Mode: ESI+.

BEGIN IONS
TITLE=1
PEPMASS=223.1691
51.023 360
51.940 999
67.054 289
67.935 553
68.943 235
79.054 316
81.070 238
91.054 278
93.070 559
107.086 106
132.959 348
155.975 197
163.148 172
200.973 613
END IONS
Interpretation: Likely formula C14H22O2 ([M+H]+, ion C14H23O2+). Much of the strong signal is not assigned to this ion. Elutes at 15.4 min.

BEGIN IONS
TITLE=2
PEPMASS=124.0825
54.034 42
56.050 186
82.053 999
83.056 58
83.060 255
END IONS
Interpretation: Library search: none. No confident formula. Elutes at 15.5 min.

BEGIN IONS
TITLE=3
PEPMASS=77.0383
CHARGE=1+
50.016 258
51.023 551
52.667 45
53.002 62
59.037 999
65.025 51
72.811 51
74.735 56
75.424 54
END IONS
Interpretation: The ion is C6H5+. May be an in-source fragment. Elutes at 15.4 min.

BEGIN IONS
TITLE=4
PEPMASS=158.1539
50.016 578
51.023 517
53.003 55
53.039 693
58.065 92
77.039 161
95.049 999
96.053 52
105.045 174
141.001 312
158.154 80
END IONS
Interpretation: Ion formula probably C9H20NO+. The call may need more than this one scan. Elutes at 15.4 min.

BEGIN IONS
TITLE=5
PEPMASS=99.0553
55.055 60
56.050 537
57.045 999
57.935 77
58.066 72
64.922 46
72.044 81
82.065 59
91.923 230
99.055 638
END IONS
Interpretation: Likely formula C4H6N2O ([M+H]+, ion C4H7N2O+). Elutes at 15.3 min.
Structure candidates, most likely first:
- 6% N-cyano-N-methylacetamide, CC(=O)N(C)C#N as [M+H]+
- 6% CC(=O)NNC(C)=O as [M+H-H2O]+
- 88% other
Peak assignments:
- 99.055 precursor
- 72.044 C3H6NO+
- 57.045 C2H5N2+
- 56.050 C3H6N+

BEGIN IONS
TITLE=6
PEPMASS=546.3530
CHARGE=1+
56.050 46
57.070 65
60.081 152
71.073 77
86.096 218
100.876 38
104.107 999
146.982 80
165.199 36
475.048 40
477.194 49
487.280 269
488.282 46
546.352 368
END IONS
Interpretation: Likely formula C26H54NO7P ([M+Na]+, ion C26H54NNaO7P+). Elutes at 15.5 min.
Peak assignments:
- 546.352 precursor
- 487.280 C23H45NaO7P+
- 146.982 C2H5NaO4P+
- 104.107 C5H14NO+
- 86.096 C5H12N+
- 60.081 C3H10N+
- 57.070 C4H9+
- 56.050 C3H6N+

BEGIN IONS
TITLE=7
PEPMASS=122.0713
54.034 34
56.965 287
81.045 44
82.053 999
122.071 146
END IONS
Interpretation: Likely formula C6H7N3 ([M+H]+, ion C6H8N3+). Elutes at 15.5 min.
Peak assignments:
- 122.071 precursor
- 81.045 C4H5N2+

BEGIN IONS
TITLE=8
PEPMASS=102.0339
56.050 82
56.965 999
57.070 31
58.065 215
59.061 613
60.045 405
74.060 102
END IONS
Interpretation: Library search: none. No confident formula. Elutes at 15.4 min.

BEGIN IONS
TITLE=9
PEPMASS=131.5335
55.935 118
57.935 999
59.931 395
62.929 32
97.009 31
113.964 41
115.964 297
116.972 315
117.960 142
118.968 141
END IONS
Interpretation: Likely inorganic or metal-containing ion. Elutes at 15.5 min.

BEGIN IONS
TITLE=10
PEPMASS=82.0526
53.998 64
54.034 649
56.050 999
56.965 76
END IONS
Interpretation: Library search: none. No confident formula. Low-mass fragments fit 54.034 C3H4N+. Elutes at 15.4 min.

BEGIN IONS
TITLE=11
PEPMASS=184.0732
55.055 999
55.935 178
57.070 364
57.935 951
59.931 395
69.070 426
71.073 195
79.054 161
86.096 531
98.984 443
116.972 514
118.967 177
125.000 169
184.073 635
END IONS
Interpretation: The ion is C5H15NO4P+. A better scan would help confirm this. Elutes at 15.5 min.
Structure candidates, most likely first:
- 9% Phosphocholine, C[N+](C)(C)CCOP(=O)([O-])O as [M]+
- 4% trimethyl(1-phosphonooxyethyl)azanium, CC(OP(=O)(O)O)[N+](C)(C)C as [M]+
- 87% other
Peak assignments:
- 184.073 precursor
- 125.000 C2H6O4P+
- 98.984 H4O4P+
- 86.096 C5H12N+
- 69.070 C5H9+
- 57.070 C4H9+
- 55.055 C4H7+

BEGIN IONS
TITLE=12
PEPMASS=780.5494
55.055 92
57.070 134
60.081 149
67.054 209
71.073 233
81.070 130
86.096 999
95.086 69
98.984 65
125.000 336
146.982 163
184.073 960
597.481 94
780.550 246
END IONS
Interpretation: Tentatively the lipid PC 36:5 (C44H78NO8P, [M+H]+). Elutes at 15.4 min.
Peak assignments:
- 780.550 precursor
- 184.073 C5H15NO4P+
- 125.000 C2H6O4P+
- 98.984 H4O4P+
- 95.086 C7H11+
- 86.096 C5H12N+
- 81.070 C6H9+
- 67.054 C5H7+
- 60.081 C3H10N+
- 57.070 C4H9+
- 55.055 C4H7+

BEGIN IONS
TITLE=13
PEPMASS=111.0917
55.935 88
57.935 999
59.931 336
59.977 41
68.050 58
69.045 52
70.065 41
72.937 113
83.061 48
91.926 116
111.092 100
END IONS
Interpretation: Likely inorganic or metal-containing ion. Elutes at 15.5 min.

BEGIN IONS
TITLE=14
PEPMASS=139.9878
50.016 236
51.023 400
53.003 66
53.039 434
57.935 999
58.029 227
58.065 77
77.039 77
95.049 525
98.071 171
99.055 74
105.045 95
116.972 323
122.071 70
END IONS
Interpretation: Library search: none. No confident formula. Elutes at 15.4 min.

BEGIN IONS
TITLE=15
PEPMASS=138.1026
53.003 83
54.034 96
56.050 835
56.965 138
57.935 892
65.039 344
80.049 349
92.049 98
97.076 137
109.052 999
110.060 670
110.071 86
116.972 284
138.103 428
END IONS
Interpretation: Ion formula probably C7H12N3+. Much of the strong signal is not assigned to this ion. Elutes at 15.5 min.

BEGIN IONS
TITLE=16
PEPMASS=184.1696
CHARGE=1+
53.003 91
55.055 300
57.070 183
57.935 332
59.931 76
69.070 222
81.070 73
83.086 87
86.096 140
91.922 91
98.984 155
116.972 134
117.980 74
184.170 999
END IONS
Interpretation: Ion formula probably C11H22NO+. Elutes at 15.3 min.
Peak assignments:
- 184.170 precursor
- 86.096 C5H12N+
- 83.086 C6H11+
- 81.070 C6H9+
- 69.070 C5H9+
- 57.070 C4H9+
- 55.055 C4H7+
- 53.003 C3HO+

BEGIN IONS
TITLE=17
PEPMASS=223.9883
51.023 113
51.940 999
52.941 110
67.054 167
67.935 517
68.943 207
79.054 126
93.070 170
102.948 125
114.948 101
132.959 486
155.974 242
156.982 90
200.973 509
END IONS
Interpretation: Likely inorganic or metal-containing ion. Elutes at 15.5 min.

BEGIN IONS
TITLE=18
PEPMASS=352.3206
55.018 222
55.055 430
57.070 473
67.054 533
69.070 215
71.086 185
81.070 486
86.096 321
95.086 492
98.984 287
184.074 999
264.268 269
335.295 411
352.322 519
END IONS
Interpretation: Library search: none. No confident formula. Losses from the precursor: NH3 to 335.295. Low-mass fragments fit 95.086 C7H11+, 86.096 C5H12N+, 81.070 C6H9+, 71.086 C5H11+, 69.070 C5H9+, 67.054 C5H7+, 57.070 C4H9+, 55.055 C4H7+, 55.018 C3H3O+. Elutes at 15.3 min.

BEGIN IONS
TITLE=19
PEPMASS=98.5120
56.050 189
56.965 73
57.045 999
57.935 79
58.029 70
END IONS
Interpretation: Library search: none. No confident formula. Elutes at 15.4 min.

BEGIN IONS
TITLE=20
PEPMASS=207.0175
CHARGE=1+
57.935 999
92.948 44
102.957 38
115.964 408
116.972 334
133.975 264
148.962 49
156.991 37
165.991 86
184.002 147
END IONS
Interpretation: Likely inorganic or metal-containing ion. Elutes at 15.5 min.

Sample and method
Species: Homo sapiens
Acquired on: Q Exactive
Sample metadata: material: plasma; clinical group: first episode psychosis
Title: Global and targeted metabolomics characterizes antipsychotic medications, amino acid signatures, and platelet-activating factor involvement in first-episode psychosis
